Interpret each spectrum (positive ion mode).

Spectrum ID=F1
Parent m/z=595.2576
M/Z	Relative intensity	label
95.0833	0.312
137.0936	0.312
159.0029	0.370
183.0019	0.318
184.0687	0.306
197.0782	0.324	C9H18KS+
207.9899	0.387
209.0071	0.295
224.9787	0.364
228.9554	0.387
246.9530	0.312
249.1911	0.347	C13H29O2S+
263.1540	0.301
264.9674	0.584
265.9734	0.515
282.9825	1.000
283.9816	0.312
293.1000	0.324
300.9891	0.798
323.1658	0.341
329.0922	0.324	C11H21O9S+
337.1411	0.324	C16H26KO5+
341.1947	0.306	C17H34KO2S+
347.2018	0.330	C19H32KO3+
349.2035	0.428	C17H33O5S+
363.1559	0.353	C15H32KO5S+
369.2191	0.358
370.2481	0.532
375.0247	0.619
390.2948	0.318
408.1355	0.306
417.1545	0.335	C17H30KO9+
467.2018	0.410	C22H36KO8+
577.2365	0.318
578.2437	0.306
593.3865	0.405
Ion formula probably C25H48KO11S+. Another ion of the same compound would help confirm this. tR 6.3 min.

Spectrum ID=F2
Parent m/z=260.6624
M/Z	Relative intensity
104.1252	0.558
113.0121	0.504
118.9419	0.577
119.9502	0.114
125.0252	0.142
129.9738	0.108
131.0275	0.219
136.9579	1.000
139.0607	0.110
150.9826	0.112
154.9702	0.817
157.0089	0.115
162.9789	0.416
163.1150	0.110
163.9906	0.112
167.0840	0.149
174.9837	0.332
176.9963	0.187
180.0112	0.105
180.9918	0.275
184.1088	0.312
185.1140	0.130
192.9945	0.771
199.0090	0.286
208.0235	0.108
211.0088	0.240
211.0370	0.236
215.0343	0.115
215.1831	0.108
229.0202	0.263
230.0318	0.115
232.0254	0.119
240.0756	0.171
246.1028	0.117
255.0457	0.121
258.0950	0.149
Reads as inorganic or metal-containing ion. This scan alone may not settle the call. tR 6.4 min.

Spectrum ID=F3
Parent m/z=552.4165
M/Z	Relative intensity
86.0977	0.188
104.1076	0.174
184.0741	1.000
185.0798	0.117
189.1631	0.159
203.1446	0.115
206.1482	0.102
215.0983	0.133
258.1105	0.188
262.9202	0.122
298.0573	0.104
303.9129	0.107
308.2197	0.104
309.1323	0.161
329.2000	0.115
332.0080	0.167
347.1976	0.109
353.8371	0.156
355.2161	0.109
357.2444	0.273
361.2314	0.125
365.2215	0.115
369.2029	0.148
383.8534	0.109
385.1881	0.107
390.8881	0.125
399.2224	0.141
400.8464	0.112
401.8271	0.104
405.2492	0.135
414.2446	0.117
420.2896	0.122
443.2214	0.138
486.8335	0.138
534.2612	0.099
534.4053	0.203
[M+H]+ of C32H58NO4P; best candidate, uncertain: Cholesteryl-phosphorylcholine, CC(C)CCCC(C)C1CCC2C3CC=C4CC(OP(=O)([O-])OCC[N+](C)(C)C)CCC4(C)C3CCC12C. tR 7.5 min.

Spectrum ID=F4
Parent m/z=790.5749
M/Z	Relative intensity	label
104.1079	0.126	C5H14NO+
133.0986	0.086
134.9972	0.107
184.0740	1.000
184.1386	0.095
186.0745	0.090	C8H12NO4+
187.1484	0.152	C14H19+
294.9437	0.164
312.0433	0.135
314.8302	0.090
394.8761	0.104
407.3070	0.114
409.2855	0.083
413.1111	0.095
427.2581	0.157
465.3445	0.104
515.9020	0.112
559.5262	0.086
561.2835	0.088
572.1849	0.128
583.4506	0.088
583.5131	0.126	C39H67O3+
584.4894	0.131
587.5245	0.112
606.4954	0.114	C37H69NO3P+
617.4321	0.107	C37H62O5P+
618.4314	0.102
682.7311	0.095
729.4847	0.226
729.5914	0.138
732.5132	0.090
783.9745	0.114
787.5840	0.086
788.5424	0.154
788.5723	0.097
788.6735	0.102
Tentatively the lipid PC O-38:7 (C46H80NO7P, [M+H]+). This scan alone may not settle the call. tR 8.6 min.

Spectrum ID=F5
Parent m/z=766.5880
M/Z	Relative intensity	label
54.8942	0.047
98.9825	0.031
107.9731	0.042
124.9982	0.038
158.9604	0.044	C3N2O4P+
184.0738	1.000
185.0765	0.118
226.9503	0.032
292.8925	0.031
294.9464	0.041
325.1726	0.033
361.2322	0.030
365.2032	0.033
372.2538	0.027
393.2888	0.044
401.2697	0.042
403.3254	0.032
407.2838	0.030
408.3971	0.030
424.2245	0.048	C22H35NO5P+
425.1966	0.037
431.3100	0.034
475.1679	0.027
482.3484	0.030
483.2974	0.027
487.4187	0.029
493.1428	0.046
509.1137	0.046
555.2707	0.037
562.3934	0.046	C28H57N3O6P+
563.4133	0.032
579.3588	0.034
583.5001	0.037
591.7786	0.042
696.2778	0.028
766.5817	0.215	C43H81N3O6P+ precursor
Ion formula probably C43H81N3O6P+. tR 8.7 min.

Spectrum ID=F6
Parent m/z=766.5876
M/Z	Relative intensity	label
124.9948	0.101
158.9606	0.085	C3N2O4P+
184.0737	1.000
185.0772	0.096
186.0938	0.103
200.9524	0.096
202.9916	0.091
226.9542	0.178
242.9276	0.107
252.1179	0.103
294.9352	0.089
309.2445	0.080
345.2094	0.077
349.2701	0.075
362.9214	0.077
375.3236	0.107
393.2935	0.327
394.3001	0.135
395.3115	0.100
398.9801	0.087
399.2107	0.085
411.1884	0.078
413.2774	0.082
425.0031	0.100
427.8799	0.077
430.8407	0.101
491.2965	0.107
494.9778	0.105
513.8072	0.078
539.0747	0.075
568.8389	0.084
634.1499	0.077
637.7584	0.082
706.4910	0.071
722.8345	0.071
764.4945	0.078
Ion formula probably C43H81N3O6P+. tR 9.4 min.

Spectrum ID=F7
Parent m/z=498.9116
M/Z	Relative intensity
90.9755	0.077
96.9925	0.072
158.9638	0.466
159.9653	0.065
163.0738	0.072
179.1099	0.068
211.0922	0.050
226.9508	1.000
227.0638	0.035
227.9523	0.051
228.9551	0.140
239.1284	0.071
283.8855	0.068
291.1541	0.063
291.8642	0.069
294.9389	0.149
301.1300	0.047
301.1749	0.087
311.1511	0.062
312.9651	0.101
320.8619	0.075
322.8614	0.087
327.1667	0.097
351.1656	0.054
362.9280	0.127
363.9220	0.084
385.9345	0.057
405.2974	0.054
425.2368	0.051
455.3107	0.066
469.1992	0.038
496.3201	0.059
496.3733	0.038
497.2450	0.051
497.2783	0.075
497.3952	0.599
Reads as inorganic or metal-containing ion. This scan alone may not settle the call. tR 9.9 min.

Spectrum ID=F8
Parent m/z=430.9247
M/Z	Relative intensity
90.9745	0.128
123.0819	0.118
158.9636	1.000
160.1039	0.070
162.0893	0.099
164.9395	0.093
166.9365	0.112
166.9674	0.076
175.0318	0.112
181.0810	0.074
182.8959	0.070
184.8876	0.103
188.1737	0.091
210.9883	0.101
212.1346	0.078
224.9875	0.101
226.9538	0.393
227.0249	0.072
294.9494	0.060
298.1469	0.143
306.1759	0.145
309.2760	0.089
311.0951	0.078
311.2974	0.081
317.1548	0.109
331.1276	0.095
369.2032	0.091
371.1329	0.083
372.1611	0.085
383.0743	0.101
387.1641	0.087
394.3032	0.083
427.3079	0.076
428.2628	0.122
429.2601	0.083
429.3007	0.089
Reads as inorganic or metal-containing ion. This scan alone may not settle the call. tR 9.9 min.

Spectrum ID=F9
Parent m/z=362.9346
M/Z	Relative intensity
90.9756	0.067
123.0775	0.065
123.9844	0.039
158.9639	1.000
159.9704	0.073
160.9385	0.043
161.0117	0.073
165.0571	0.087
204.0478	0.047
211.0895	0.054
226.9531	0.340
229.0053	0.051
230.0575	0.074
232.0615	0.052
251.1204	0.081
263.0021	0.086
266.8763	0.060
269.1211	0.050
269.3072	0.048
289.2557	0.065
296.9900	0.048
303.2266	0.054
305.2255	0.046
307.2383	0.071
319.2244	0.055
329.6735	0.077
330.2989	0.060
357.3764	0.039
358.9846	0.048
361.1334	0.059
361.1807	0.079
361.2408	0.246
Reads as inorganic or metal-containing ion. This scan alone may not settle the call. tR 9.9 min.

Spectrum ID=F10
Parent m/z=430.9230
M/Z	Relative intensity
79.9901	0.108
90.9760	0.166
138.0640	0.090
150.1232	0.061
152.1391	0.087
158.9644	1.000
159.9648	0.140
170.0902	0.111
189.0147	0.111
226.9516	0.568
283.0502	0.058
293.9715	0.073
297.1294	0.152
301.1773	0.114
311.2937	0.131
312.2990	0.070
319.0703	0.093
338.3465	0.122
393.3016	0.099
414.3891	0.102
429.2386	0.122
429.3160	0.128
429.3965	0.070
Reads as inorganic or metal-containing ion. tR 10.5 min.

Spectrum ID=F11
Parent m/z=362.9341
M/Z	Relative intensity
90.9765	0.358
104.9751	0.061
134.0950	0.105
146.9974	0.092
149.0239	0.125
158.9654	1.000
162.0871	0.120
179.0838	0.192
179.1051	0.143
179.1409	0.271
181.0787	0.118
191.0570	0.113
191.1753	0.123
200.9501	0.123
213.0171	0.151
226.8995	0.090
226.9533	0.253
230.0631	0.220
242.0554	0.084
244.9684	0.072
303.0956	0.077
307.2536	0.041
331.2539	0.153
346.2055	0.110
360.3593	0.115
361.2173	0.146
Reads as inorganic or metal-containing ion. This scan alone may not settle the call. tR 10.5 min.

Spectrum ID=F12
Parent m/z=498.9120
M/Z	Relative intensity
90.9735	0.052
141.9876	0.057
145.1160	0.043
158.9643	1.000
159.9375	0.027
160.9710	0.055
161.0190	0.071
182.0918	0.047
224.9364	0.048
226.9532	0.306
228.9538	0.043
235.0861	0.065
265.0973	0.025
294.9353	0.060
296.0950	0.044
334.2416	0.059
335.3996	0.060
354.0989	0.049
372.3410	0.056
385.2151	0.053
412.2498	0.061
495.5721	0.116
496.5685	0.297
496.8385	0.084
Reads as inorganic or metal-containing ion. This scan alone may not settle the call. tR 10.8 min.

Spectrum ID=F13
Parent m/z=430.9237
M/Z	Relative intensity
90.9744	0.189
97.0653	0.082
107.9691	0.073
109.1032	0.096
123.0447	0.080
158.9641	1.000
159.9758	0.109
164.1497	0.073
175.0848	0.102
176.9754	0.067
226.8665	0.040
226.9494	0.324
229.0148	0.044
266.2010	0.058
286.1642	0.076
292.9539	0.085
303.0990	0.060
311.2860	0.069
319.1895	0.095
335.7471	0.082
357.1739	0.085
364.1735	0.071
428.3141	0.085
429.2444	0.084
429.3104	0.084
Reads as inorganic or metal-containing ion. This scan alone may not settle the call. tR 11.0 min.

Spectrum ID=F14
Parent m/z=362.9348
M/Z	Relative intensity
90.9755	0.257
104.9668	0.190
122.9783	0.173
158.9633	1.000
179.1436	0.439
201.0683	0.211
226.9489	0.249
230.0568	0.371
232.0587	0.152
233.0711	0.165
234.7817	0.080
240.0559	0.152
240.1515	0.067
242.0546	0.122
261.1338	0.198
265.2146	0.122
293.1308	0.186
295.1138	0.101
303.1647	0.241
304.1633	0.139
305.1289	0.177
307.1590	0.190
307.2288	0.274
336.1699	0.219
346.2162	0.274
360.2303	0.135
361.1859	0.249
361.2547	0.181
Reads as inorganic or metal-containing ion. This scan alone may not settle the call. tR 11.0 min.

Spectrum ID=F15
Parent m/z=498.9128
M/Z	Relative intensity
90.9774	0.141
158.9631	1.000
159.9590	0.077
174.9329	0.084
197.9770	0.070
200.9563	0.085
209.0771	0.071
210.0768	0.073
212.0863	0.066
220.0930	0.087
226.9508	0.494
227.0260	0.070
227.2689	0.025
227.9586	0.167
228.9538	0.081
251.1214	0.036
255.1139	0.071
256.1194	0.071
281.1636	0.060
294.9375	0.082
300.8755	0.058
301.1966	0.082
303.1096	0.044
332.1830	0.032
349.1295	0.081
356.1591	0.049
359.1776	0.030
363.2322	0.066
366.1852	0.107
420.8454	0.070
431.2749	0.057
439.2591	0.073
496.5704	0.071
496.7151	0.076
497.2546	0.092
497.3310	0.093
Reads as inorganic or metal-containing ion. This scan alone may not settle the call. tR 11.3 min.

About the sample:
Species: Acropora yongei
Mass spectrometer: maXis
Method: C18 UPLC, positive ESI, maXis Q-TOF
Extract: 70% methanol
Material: coral tissue extract
Title: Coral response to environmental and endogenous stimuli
Keywords: coral, bleaching, growth, ontogeny
